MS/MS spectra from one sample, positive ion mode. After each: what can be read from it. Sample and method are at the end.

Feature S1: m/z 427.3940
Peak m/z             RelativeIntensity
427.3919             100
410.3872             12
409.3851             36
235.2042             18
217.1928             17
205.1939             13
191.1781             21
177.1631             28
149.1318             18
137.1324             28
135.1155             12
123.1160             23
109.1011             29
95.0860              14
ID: Assigned ions: 235.2042 C16H27O+, 177.1631 C13H21+, 109.1011 C8H13+. Likely formula C30H50O ([M+H]+, ion C30H51O+). Eluted at 14.9 min.

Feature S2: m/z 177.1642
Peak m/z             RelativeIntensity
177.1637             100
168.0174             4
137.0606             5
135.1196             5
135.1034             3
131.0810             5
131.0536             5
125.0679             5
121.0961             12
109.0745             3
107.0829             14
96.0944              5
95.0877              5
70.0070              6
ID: Ion formula probably C13H21+. Eluted at 14.8 min.

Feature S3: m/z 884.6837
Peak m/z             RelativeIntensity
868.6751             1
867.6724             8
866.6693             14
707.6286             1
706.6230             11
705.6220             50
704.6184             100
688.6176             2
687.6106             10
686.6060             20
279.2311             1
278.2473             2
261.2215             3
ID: Assigned ions: 704.6184 C44H82NO5+, 686.6060 C44H80NO4+. A weak lead: HexCer 44:3;O5, C50H93NO11, [M+H]+. Eluted at 15.1 min.

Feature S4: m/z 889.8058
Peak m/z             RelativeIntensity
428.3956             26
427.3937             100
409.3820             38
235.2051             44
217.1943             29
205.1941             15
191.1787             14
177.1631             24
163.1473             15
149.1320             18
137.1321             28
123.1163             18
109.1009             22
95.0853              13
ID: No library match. Formula: undetermined. Low-mass fragments fit 109.1009 C8H13+, 95.0853 C7H11+. Eluted at 14.7 min.

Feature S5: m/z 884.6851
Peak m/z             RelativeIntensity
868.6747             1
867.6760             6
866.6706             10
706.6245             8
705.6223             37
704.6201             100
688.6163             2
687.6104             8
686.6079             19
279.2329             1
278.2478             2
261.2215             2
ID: A weak lead: HexCer 44:3;O5, C50H93NO11, [M+H]+. Eluted at 15.1 min.

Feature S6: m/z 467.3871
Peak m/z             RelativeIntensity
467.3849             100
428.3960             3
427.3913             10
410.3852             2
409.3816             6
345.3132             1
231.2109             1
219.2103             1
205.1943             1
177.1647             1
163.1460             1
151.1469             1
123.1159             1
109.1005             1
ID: Fragment formulas: 231.2109 C17H27+, 109.1005 C8H13+. Ion formula probably C30H52NaO2+. Eluted at 14.7 min.
Ranked candidates for C30H52O2 [M+Na]+: arabidiol, CC(C)=CCCC(C)=CCCC(C)(O)C1CCC2C1(C)CCC1C(C)(C)C(O)CCC12C, p=16%; 3beta,8-dihydroxypolypoda-13E,17E,21-triene, CC(C)=CCCC(C)=CCCC(C)=CCCC1C(C)(O)CCC2C(C)(C)C(O)CCC12C, p=6%; CC(C)=CCCC(C)=CCCC(C)=CCCC(O)C(C)(O)CCC=C(C)CCC=C(C)C, p=4%; CC(C)=CCCC(C)=CCCC(C)=CCCC=C(C)CCC(O)C(C)(O)CCC=C(C)C, p=4%; not listed, p=70%

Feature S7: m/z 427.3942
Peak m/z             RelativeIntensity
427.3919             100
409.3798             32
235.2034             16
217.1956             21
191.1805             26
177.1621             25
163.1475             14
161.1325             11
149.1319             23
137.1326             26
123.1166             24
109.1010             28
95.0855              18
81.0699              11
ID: Assigned ions: 217.1956 C16H25+, 109.1010 C8H13+. Likely formula C30H50O ([M+H]+, ion C30H51O+). Likely class: Prenol lipids. Eluted at 15.0 min.

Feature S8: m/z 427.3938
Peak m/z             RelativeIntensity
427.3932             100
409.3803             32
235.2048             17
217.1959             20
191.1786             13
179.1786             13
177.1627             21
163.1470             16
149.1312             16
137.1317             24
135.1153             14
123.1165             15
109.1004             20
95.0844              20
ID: Peaks explained: 409.3803 C30H49+, 177.1627 C13H21+. Likely formula C30H50O ([M+H]+, ion C30H51O+). Likely class: Prenol lipids. Eluted at 14.9 min.

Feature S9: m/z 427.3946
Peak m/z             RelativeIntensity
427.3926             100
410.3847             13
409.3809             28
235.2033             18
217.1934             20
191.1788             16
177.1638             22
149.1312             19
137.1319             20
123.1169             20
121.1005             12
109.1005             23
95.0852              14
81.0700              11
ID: Fragments: 409.3809 C30H49+, 109.1005 C8H13+. Likely formula C30H50O ([M+H]+, ion C30H51O+). Eluted at 14.9 min.

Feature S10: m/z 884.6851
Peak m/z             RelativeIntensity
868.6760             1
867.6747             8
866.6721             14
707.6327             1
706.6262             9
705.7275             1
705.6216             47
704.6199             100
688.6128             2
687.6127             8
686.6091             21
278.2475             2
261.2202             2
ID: Peaks explained: 866.6721 C50H92NO10+, 704.6199 C44H82NO5+, 686.6091 C44H80NO4+. A weak lead: HexCer 44:3;O5, C50H93NO11, [M+H]+. Eluted at 15.2 min.

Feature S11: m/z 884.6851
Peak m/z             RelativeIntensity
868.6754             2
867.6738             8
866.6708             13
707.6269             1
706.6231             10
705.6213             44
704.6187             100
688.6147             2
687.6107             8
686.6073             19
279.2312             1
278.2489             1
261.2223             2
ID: Fragments: 866.6708 C50H92NO10+, 704.6187 C44H82NO5+, 686.6073 C44H80NO4+. A weak lead: HexCer 44:3;O5, C50H93NO11, [M+H]+. Eluted at 15.1 min.

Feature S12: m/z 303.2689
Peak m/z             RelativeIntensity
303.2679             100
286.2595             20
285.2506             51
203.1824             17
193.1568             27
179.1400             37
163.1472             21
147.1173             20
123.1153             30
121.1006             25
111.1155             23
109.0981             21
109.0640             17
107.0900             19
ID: Fragments: 147.1173 C11H15+, 109.0640 C7H9O+. Ion formula probably C21H35O+. Eluted at 14.8 min.

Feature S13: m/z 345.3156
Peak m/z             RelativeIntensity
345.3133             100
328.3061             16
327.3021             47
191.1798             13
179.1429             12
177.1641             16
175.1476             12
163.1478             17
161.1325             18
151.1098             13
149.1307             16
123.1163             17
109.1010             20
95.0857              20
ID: Peaks explained: 177.1641 C13H21+, 161.1325 C12H17+, 109.1010 C8H13+, 95.0857 C7H11+. The ion is C24H41O+. Eluted at 14.8 min.

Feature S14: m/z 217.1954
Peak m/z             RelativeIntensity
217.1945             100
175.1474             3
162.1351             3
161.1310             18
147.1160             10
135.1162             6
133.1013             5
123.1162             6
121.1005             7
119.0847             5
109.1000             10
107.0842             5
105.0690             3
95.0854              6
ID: The ion is C16H25+. Eluted at 14.8 min.

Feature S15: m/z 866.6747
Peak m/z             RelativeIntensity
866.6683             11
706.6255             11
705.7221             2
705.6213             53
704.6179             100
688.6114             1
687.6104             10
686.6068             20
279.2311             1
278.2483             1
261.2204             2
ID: Main product ions: 705.6213 C41H85O8+, 704.6179 C44H82NO5+. A weak lead: HexCer 44:3;O5, C50H93NO11, [M+H-H2O]+. Eluted at 15.1 min.

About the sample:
Source given for the study: eudicotyledons
MS platform: Maxis II q-TOF
Preparation in this study: Plant extracts analysed on a Maxis II q-TOF with MS2 acquisition; solvent blanks and pooled QC injections interspersed.
Title: Various plant parts
Keywords: Euphorbia, LC-MS
MassIVE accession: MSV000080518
